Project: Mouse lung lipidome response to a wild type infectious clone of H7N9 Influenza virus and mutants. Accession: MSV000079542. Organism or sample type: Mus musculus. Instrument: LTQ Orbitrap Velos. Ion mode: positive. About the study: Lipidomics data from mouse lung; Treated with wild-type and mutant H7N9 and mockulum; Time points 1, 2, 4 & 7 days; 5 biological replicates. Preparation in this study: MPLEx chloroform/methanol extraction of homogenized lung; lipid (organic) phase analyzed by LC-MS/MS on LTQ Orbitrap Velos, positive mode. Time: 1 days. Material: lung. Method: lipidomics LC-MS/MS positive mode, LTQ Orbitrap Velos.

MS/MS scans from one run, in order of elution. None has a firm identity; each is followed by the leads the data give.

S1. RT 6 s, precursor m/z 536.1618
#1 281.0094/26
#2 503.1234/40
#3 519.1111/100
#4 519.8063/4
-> Likely siloxane background ion. This scan alone may not settle the call.

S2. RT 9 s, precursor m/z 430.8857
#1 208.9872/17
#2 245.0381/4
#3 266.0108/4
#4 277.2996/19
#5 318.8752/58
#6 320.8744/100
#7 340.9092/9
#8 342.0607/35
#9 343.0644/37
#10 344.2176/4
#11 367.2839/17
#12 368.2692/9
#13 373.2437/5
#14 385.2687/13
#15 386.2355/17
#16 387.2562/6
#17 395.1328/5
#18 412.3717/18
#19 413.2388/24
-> Likely inorganic or metal-containing ion. This scan alone may not settle the call.

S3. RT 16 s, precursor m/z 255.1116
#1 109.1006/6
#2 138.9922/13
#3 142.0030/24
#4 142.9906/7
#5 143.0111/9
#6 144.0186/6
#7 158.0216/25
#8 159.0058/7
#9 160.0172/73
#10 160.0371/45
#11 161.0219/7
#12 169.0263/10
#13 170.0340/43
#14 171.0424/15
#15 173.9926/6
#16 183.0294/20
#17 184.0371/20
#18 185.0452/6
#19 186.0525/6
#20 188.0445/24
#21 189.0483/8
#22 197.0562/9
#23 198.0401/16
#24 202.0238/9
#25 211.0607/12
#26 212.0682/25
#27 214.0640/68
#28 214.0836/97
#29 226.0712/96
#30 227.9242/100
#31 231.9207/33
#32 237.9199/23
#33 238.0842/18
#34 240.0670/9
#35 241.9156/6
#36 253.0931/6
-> By mass alone: 109.1006 C8H13+.

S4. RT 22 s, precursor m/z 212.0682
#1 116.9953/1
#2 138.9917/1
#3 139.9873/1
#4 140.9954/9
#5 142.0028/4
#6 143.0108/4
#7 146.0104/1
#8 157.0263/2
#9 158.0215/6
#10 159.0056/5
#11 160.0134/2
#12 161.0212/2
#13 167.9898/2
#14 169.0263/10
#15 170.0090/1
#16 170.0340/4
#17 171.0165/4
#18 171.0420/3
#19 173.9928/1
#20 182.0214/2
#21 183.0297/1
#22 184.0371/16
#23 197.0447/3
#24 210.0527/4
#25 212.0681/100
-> Neutral losses: C2H4 to 184.0371.

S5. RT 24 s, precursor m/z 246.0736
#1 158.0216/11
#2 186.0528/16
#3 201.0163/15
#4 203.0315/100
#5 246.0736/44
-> Neutral losses: C2H7N to 201.0163, C2H4O2 to 186.0528.

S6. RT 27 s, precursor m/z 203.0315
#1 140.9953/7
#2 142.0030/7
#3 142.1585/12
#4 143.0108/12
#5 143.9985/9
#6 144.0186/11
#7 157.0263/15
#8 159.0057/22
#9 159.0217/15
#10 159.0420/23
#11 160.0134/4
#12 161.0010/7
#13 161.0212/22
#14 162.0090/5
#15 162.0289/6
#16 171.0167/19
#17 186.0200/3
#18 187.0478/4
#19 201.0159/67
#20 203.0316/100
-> Candidate ion formulas, none certain: C6H8ClN4O2+, score 0.27; C5H8N4O3P+, score 0.12. Neutral losses: C2H2O to 161.0212, CO2 to 159.0420, CH2O2 to 157.0263, C2H4O2 to 143.0108.

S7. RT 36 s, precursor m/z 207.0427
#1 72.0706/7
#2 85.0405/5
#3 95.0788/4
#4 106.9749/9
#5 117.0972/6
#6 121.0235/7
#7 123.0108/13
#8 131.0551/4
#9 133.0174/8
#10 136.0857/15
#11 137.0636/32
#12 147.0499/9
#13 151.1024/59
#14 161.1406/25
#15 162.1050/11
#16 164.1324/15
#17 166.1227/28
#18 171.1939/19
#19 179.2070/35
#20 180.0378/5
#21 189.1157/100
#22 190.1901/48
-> No confident match or formula.

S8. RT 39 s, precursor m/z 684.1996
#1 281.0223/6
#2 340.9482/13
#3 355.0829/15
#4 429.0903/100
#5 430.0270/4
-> Likely siloxane background ion. This scan alone may not settle the call.

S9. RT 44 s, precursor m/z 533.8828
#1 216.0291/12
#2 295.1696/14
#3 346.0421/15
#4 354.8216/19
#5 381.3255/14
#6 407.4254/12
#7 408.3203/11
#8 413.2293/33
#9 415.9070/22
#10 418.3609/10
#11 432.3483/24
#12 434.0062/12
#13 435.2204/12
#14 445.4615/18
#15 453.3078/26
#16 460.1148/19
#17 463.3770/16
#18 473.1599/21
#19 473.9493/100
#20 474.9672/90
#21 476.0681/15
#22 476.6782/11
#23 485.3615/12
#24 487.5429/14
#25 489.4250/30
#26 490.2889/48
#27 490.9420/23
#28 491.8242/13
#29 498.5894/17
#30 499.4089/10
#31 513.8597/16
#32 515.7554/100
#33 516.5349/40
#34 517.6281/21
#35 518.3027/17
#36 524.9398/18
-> Likely inorganic or metal-containing ion. This scan alone may not settle the call.

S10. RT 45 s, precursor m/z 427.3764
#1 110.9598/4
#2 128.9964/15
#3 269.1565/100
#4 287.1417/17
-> Ion formula C26H51O4+; adduct and structure open. This scan alone may not settle the call. Much of the strong signal is not assigned to this ion.

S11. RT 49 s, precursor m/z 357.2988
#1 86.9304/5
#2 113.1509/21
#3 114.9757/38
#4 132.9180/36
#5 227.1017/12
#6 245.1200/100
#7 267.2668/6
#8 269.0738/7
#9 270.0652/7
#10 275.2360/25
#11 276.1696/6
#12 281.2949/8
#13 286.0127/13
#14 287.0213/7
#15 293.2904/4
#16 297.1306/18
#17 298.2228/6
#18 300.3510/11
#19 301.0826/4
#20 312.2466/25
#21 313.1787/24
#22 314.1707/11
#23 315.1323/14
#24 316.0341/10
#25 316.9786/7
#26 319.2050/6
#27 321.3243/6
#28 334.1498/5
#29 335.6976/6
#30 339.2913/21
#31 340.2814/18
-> Ion formula probably C21H41O4+. This scan alone may not settle the call. Much of the strong signal is not assigned to this ion.

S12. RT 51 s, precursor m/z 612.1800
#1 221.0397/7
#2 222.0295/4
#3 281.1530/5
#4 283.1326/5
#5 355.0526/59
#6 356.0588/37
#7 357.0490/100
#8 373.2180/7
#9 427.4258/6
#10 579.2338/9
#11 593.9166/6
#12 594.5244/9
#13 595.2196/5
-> Likely siloxane background ion. This scan alone may not settle the call.

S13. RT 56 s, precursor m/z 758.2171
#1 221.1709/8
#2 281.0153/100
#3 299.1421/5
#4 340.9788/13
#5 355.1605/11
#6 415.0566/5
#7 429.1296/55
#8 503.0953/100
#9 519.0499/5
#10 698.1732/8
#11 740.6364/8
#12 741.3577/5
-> Likely siloxane background ion. This scan alone may not settle the call.

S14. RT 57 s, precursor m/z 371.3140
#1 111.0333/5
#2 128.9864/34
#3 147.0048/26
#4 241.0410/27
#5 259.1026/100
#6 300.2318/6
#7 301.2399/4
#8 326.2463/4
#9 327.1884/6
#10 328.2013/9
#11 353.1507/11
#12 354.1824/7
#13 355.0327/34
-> Ion formula C22H43O4+; adduct and structure open. This scan alone may not settle the call. Much of the strong signal is not assigned to this ion.

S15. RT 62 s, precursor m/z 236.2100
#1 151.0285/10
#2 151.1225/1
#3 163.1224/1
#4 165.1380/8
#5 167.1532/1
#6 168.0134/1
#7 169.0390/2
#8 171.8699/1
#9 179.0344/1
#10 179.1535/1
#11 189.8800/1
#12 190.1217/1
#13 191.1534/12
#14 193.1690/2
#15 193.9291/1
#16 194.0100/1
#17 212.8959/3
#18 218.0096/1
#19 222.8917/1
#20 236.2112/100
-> Neutral losses: C2H7N to 191.1534. By mass alone: 167.1532 C10H19N2+, 165.1380 C10H17N2+, 163.1224 C10H15N2+, 151.1225 C9H15N2+.

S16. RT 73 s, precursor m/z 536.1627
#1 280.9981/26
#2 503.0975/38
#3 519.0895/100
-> Likely siloxane background ion. This scan alone may not settle the call.
